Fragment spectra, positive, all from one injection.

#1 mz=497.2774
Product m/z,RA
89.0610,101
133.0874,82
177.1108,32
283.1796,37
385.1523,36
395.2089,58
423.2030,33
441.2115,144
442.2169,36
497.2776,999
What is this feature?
Ion formula probably C24H42NaO9+. A better scan would help confirm this. Eluted at 7.7 min.
Assigned peaks: 89.0610: C4H9O2+; 133.0874: C6H13O3+; 177.1108: C8H17O4+; 423.2030: C20H32NaO8+ (loss of C4H10O); 441.2115: C20H34NaO9+ (loss of C4H8); 497.2776: C24H42NaO9+ precursor

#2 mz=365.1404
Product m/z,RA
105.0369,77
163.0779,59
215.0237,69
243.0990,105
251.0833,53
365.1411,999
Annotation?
Ion formula probably C20H22NaO5+. A better scan would help confirm this. Eluted at 7.7 min.

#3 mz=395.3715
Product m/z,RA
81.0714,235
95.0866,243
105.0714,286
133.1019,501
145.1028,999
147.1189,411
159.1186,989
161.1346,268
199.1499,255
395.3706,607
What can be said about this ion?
Ion formula probably C29H47+. Class: Steroids and steroid derivatives. A better scan would help confirm this. Eluted at 7.8 min.
Assigned peaks: 81.0714: C6H9+; 95.0866: C7H11+; 105.0714: C8H9+; 133.1019: C10H13+; 145.1028: C11H13+; 147.1189: C11H15+; 159.1186: C12H15+; 161.1346: C12H17+; 199.1499: C15H19+; 395.3706: C29H47+ precursor

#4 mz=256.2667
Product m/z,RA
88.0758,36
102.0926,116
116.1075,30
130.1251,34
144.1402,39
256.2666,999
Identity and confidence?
[M+H]+ of C16H33NO; a weak lead is Palmitamide, CCCCCCCCCCCCCCCC(N)=O or something close to it. Class: Fatty Acyls. Eluted at 7.8 min.
Chance of each structure for C16H33NO [M+H]+: 0.49 Palmitamide, CCCCCCCCCCCCCCCC(N)=O; 0.05 N-methylpentadecanamide, CCCCCCCCCCCCCCC(=O)NC; 0.46 none of these
Assigned peaks: 88.0758: C4H10NO+; 102.0926: C5H12NO+; 116.1075: C6H14NO+; 144.1402: C8H18NO+; 256.2666: C16H34NO+ precursor

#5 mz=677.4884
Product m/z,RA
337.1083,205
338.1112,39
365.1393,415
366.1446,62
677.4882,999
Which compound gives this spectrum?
Ion formula probably C34H70NaO11+. This ion alone may not settle the call. Eluted at 7.8 min.

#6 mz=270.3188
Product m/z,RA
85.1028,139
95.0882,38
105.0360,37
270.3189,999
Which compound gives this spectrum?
Ion formula C18H40N+; adduct and structure open. Class: Organonitrogen compounds. A better scan would help confirm this. Eluted at 7.8 min.
Assigned peaks: 85.1028: C6H13+; 270.3189: C18H40N+ precursor

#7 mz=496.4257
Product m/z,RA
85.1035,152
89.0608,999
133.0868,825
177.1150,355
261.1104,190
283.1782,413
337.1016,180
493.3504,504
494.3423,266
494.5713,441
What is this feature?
Ion formula probably C26H58NO7+. A better scan would help confirm this. Eluted at 7.9 min.
Assigned peaks: 283.1782: C12H27O7+

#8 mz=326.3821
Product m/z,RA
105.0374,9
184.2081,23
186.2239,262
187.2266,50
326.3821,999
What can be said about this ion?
[M]+ of C22H48N; a weak lead is Didecyl-dimethylammonium, CCCCCCCCCC[N+](C)(C)CCCCCCCCCC or something close to it. A better scan would help confirm this. Eluted at 7.9 min.
Chance of each structure for C22H48N [M]+: 0.61 Didecyl-dimethylammonium, CCCCCCCCCC[N+](C)(C)CCCCCCCCCC; 0.39 none of these
Assigned peaks: 184.2081: C12H26N+; 186.2239: C12H28N+; 326.3821: C22H48N+ precursor

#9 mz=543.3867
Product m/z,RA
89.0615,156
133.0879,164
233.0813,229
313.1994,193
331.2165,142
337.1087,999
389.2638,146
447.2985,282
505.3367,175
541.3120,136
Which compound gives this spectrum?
By mass alone: 89.0615 C4H9O2+. Often a marker: 89.0615 (polyethylene glycol unit); isomers are possible. No confident formula. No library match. Eluted at 7.9 min.

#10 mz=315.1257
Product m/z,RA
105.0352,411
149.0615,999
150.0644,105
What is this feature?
[M+H]+ of C18H18O5; probably Diethylene glycol dibenzoate, O=C(OCCOCCOC(=O)c1ccccc1)c1ccccc1 or a near isomer. Eluted at 8.0 min.
Chance of each structure for C18H18O5 [M+H]+: 0.45 Diethylene glycol dibenzoate, O=C(OCCOCCOC(=O)c1ccccc1)c1ccccc1; 0.55 none of these
Assigned peaks: 105.0352: C7H5O+; 149.0615: C9H9O2+

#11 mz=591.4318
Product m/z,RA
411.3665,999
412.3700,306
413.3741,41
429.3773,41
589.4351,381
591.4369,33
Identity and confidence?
C35H59O7+; most likely C35H58O7 as [M+H]+. No structure assigned. A better scan would help confirm this. Eluted at 8.0 min.
Chance of each structure for C35H58O7 [M+H]+: 0.38 CCC(CCC(C)C1CCC2C3C(=O)C=C4CC(OC5OC(CO)C(O)C(O)C5O)CCC4(C)C3CCC12C)C(C)C; 0.62 none of these
Assigned peaks: 411.3665: C29H47O+; 429.3773: C29H49O2+

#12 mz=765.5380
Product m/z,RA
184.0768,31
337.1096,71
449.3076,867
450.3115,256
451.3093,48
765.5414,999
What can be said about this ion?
Ion formula probably C42H79NaO8P+. This ion alone may not settle the call. Eluted at 8.0 min.

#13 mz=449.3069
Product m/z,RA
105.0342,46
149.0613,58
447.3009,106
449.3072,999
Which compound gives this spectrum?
Ion formula probably C28H42NaO3+. This ion alone may not settle the call. Eluted at 8.0 min.

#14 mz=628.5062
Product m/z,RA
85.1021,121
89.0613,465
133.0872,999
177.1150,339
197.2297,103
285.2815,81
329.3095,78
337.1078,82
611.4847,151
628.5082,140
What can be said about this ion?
Ion formula probably C32H70NO10+. A better scan would help confirm this. Eluted at 8.0 min.
Assigned peaks: 85.1021: C6H13+; 89.0613: C4H9O2+; 133.0872: C6H13O3+; 285.2815: C18H37O2+

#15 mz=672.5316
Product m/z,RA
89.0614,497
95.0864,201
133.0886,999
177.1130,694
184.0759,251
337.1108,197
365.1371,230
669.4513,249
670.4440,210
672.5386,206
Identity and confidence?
Ion formula probably C34H74NO11+. A better scan would help confirm this. Eluted at 8.0 min.
Assigned peaks: 89.0614: C4H9O2+; 95.0864: C7H11+; 177.1130: C8H17O4+; 184.0759: C12H10NO+

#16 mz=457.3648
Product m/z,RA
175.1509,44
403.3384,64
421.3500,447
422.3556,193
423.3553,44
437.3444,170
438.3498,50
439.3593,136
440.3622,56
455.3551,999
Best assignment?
C30H47O3+; most likely C30H46O3 as [M+H]+. No structure assigned. What was isolated is the M+2 isotope of that ion. Eluted at 8.1 min.

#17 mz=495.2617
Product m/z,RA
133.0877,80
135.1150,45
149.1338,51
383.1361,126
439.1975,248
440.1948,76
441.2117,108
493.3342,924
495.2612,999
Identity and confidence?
Ion formula probably C30H40O4P+. A better scan would help confirm this. Eluted at 8.1 min.

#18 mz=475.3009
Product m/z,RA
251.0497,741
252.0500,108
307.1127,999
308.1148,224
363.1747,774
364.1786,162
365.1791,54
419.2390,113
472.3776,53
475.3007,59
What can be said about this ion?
C28H44O4P+; most likely C28H43O4P as [M+H]+. No structure assigned. Class: Organic phosphoric acids and derivatives. Eluted at 8.2 min.
Chance of each structure for C28H43O4P [M+H]+: 0.30 bis(2,4-ditert-butylphenyl) hydrogen phosphate, CC(C)(C)c1ccc(OP(=O)(O)Oc2ccc(C(C)(C)C)cc2C(C)(C)C)c(C(C)(C)C)c1; 0.07 bis(2,6-ditert-butylphenyl) hydrogen phosphate, CC(C)(C)c1cccc(C(C)(C)C)c1OP(=O)(O)Oc1c(C(C)(C)C)cccc1C(C)(C)C; 0.04 CC(C)(C)CC(C)(C)c1ccc(OP(=O)(O)Oc2ccc(C(C)(C)CC(C)(C)C)cc2)cc1; 0.03 bis(3,5-ditert-butylphenyl) hydrogen phosphate, CC(C)(C)c1cc(OP(=O)(O)Oc2cc(C(C)(C)C)cc(C(C)(C)C)c2)cc(C(C)(C)C)c1; 0.56 none of these
Assigned peaks: 307.1127: C16H20O4P+; 363.1747: C20H28O4P+; 419.2390: C24H36O4P+ (loss of C4H8); 475.3007: C28H44O4P+ precursor

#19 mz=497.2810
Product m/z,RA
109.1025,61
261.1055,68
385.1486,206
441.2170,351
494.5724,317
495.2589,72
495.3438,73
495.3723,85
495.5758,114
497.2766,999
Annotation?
Ion formula C28H43NaO4P+; adduct and structure open. This ion alone may not settle the call. Eluted at 8.2 min.

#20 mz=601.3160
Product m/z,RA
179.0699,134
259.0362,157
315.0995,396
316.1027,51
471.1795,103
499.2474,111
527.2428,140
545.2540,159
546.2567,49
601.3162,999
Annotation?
C28H51NaO10P+; most likely C28H51O10P as [M+Na]+. No structure assigned. A better scan would help confirm this. Eluted at 8.2 min.
Assigned peaks: 471.1795: C20H33NaO9P+; 527.2428: C24H41NaO9P+ (loss of C4H10O); 545.2540: C24H43NaO10P+ (loss of C4H8); 601.3162: C28H51NaO10P+ precursor

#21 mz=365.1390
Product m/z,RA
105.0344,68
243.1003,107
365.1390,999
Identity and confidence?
C20H22NaO5+; most likely C20H22O5 as [M+Na]+. No structure assigned. A better scan would help confirm this. Eluted at 8.2 min.
Assigned peaks: 105.0344: C7H5O+; 365.1390: C20H22NaO5+ precursor

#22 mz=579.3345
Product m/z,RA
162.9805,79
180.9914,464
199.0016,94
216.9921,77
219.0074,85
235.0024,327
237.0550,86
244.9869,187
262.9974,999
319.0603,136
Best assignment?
Ion formula probably C28H52O10P+. A better scan would help confirm this. Eluted at 8.2 min.

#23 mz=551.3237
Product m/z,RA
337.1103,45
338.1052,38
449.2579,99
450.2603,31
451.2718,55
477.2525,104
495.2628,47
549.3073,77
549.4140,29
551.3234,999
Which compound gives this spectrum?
Ion formula probably C33H44FN2O4+. A better scan would help confirm this. Eluted at 8.4 min.
Chance of each structure for C33H43FN2O4 [M+H]+: 0.27 Cc1nc2c(cc(C3CCC(C)(C)CC3)n2C)c(-c2cc(F)c3c(c2C)CCCO3)c1C(OC(C)(C)C)C(=O)O; 0.73 none of these
Assigned peaks: 477.2525: C29H34FN2O3+ (loss of C4H10O); 495.2628: C29H36FN2O4+ (loss of C4H8); 551.3234: C33H44FN2O4+ precursor

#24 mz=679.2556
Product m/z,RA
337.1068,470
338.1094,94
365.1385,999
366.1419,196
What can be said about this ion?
Candidate ion formulas, none certain: C33H43O15+ (score 0.14, explains 95%). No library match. Eluted at 8.6 min.

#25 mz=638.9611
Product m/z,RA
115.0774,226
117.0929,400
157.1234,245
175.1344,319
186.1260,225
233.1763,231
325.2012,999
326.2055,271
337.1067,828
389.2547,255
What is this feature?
By mass alone: 117.0929 C6H13O2+, 115.0774 C6H11O2+. No confident formula. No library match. Eluted at 8.6 min.

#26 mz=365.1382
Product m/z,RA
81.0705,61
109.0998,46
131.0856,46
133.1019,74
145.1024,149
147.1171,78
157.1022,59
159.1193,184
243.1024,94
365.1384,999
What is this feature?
Ion formula probably C22H21O5+. Eluted at 8.7 min.
Assigned peaks: 81.0705: C6H9+; 109.0998: C8H13+; 131.0856: C10H11+; 133.1019: C10H13+; 145.1024: C11H13+; 147.1171: C11H15+; 157.1022: C12H13+; 243.1024: C15H15O3+; 365.1384: C22H21O5+ precursor

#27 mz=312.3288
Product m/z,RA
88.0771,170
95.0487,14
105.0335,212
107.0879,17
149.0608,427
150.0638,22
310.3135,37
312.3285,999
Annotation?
Ion formula C20H42NO+; adduct and structure open. A better scan would help confirm this. Eluted at 8.9 min.

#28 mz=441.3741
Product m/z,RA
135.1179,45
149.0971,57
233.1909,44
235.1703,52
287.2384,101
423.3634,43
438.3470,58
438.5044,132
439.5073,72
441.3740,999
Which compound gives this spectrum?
C30H49O2+; most likely C30H48O2 as [M+H]+. No structure assigned. A better scan would help confirm this. Eluted at 8.9 min.
Chance of each structure for C30H48O2 [M+H]+: 0.12 11-oxo-alpha-amyrin, CC1CCC2(C)CCC3(C)C(=CC(=O)C4C5(C)CCC(O)C(C)(C)C5CCC43C)C2C1C; 0.10 11-oxo-beta-amyrin, CC1(C)CCC2(C)CCC3(C)C(=CC(=O)C4C5(C)CCC(O)C(C)(C)C5CCC43C)C2C1; 0.78 none of these
Assigned peaks: 135.1179: C10H15+; 149.0971: C10H13O+; 233.1909: C16H25O+; 235.1703: C15H23O2+; 287.2384: C20H31O+; 423.3634: C30H47O+ (loss of H2O); 441.3740: C30H49O2+ precursor

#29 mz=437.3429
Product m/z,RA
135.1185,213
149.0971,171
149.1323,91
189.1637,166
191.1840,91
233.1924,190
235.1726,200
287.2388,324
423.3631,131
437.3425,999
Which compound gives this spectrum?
C30H45O2+; most likely C30H44O2 as [M+H]+. No structure assigned. A better scan would help confirm this. Eluted at 8.9 min.
Chance of each structure for C30H44O2 [M+H]+: 0.10 CC1CCC2(C)CCC3(C)C(=CC(=O)C4C5(C)C=CC(=O)C(C)(C)C5CCC43C)C2C1C (in silico); 0.09 CC1(C)CCC2(C)CCC3(C)C(=CC(=O)C4C5(C)C=CC(=O)C(C)(C)C5CCC43C)C2C1 (in silico); 0.81 none of these
Assigned peaks: 135.1185: C10H15+; 149.0971: C10H13O+; 149.1323: C11H17+; 189.1637: C14H21+; 233.1924: C16H25O+; 287.2388: C20H31O+; 437.3425: C30H45O2+ precursor

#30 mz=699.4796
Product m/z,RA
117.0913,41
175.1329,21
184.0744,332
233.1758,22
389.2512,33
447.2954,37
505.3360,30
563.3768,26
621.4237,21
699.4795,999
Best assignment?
Tentatively the lipid PC 30:4 (C38H68NO8P, [M+H]+). What was isolated is the M+1 isotope of that ion. Eluted at 9.0 min.

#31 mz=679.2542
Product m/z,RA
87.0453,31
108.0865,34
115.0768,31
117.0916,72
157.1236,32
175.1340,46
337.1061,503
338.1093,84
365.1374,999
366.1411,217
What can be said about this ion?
Candidate ion formulas, none certain: C40H39O10+ (score 0.22, explains 93%). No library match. Eluted at 9.0 min.

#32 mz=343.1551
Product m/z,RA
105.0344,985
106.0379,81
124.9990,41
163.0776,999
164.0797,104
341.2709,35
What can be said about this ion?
Ion formula C20H23O5+; adduct and structure open. A better scan would help confirm this. Much of the strong signal is not assigned to this ion. Eluted at 9.1 min.

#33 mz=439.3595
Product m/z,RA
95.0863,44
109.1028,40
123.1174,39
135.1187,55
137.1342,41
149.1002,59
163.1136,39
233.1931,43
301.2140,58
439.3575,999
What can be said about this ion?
C30H47O2+; most likely C30H46O2 as [M+H]+. No structure assigned. A better scan would help confirm this. Eluted at 9.1 min.
Chance of each structure for C30H46O2 [M+H]+: 0.06 Olean-12-ene-3,11-dione, CC1(C)CCC2(C)CCC3(C)C(=CC(=O)C4C5(C)CCC(=O)C(C)(C)C5CCC43C)C2C1; 0.05 CC1CCC2(C)CCC3(C)C(=CC(=O)C4C5(C)CCC(=O)C(C)(C)C5CCC43C)C2C1C; 0.89 none of these
Assigned peaks: 95.0863: C7H11+; 109.1028: C8H13+; 123.1174: C9H15+; 135.1187: C10H15+; 137.1342: C10H17+; 163.1136: C11H15O+; 233.1931: C16H25O+; 301.2140: C20H29O2+; 439.3575: C30H47O2+ precursor

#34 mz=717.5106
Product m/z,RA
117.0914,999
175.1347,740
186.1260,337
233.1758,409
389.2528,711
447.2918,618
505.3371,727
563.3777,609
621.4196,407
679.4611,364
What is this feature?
Candidate ion formulas, none certain: C46H69O6+ (score 0.20, explains 87%); C38H73N2O8S+ (score 0.09, explains 92%). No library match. Eluted at 9.2 min.

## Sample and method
Organism: Homo sapiens
Mass spectrometer: maXis
Preparation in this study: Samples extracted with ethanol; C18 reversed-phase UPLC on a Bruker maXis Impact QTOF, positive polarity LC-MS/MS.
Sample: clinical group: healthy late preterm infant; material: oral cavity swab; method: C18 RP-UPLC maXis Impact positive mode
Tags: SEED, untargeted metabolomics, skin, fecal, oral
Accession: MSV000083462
